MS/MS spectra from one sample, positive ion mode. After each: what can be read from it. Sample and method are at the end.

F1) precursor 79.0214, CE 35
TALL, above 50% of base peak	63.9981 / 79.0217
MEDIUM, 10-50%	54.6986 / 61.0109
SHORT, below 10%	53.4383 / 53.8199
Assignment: Dimethyl sulfoxide, C[S+](C)[O-]; C2H6OS, [M+H]+. No standard was run. Confidence 0.90. Elutes at 2.5 min.
Chance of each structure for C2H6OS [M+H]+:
  Dimethyl sulfoxide, C[S+](C)[O-]: 90%
  not listed: 10%
Peaks:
  61.0109: C2H5S+ loss of H2O
  79.0217: C2H7OS+ precursor

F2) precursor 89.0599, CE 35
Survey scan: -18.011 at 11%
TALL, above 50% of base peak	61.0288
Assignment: [M+H]+ of C4H8O2; best candidate, uncertain: Ethyl acetate, CCOC(C)=O. This scan alone may not settle the call. Confidence 0.54. Elutes at 2.6 min.
Chance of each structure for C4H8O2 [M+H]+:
  Ethyl acetate, CCOC(C)=O: 54%
  Isopropyl formate, CC(C)OC=O: 7%
  1,3-Dioxane, C1COCOC1: 4%
  not listed: 35%
Peaks:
  61.0288: C2H5O2+ loss of C2H4

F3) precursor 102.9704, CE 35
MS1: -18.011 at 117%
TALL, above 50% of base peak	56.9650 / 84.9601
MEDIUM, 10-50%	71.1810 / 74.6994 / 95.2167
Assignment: Likely inorganic or metal-containing ion. Confidence 0.80. Elutes at 2.5 min.

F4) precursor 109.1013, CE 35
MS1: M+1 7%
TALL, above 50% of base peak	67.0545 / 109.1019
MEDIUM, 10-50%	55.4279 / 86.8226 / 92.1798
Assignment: Ion formula C8H13+; adduct and structure open. This scan alone may not settle the call. Elutes at 2.6 min.

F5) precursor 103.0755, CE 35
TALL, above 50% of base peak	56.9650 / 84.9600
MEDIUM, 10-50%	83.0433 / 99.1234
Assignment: Likely formula C5H10O2 ([M+H]+, ion C5H11O2+). Much of the strong signal is not assigned to this ion. The spectrum may be mixed. Elutes at 2.6 min.

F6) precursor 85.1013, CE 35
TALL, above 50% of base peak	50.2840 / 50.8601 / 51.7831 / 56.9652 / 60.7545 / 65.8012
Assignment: Ion formula probably C6H13+. This scan alone may not settle the call. Much of the strong signal is not assigned to this ion. The spectrum may be mixed. Elutes at 2.6 min.

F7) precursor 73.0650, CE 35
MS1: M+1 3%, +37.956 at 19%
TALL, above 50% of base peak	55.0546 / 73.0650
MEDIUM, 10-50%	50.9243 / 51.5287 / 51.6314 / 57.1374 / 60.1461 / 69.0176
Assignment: Ion formula C4H9O+; adduct and structure open. Elutes at 2.5 min.

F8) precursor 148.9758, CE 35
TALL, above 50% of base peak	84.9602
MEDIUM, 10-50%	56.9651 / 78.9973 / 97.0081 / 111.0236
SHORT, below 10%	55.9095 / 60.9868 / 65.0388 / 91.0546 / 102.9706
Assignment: Likely inorganic or metal-containing ion. This scan alone may not settle the call. Confidence 0.78. The spectrum may be mixed. Elutes at 2.5 min.

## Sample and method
Source: Vibrio cholerae
Acquired on: Thermo Fusion Orbitrap
Sample: method: rp pos; material: bacterial cells; strain: N16961 background; factor: mutanat; sample source: Bacterial origin
Title: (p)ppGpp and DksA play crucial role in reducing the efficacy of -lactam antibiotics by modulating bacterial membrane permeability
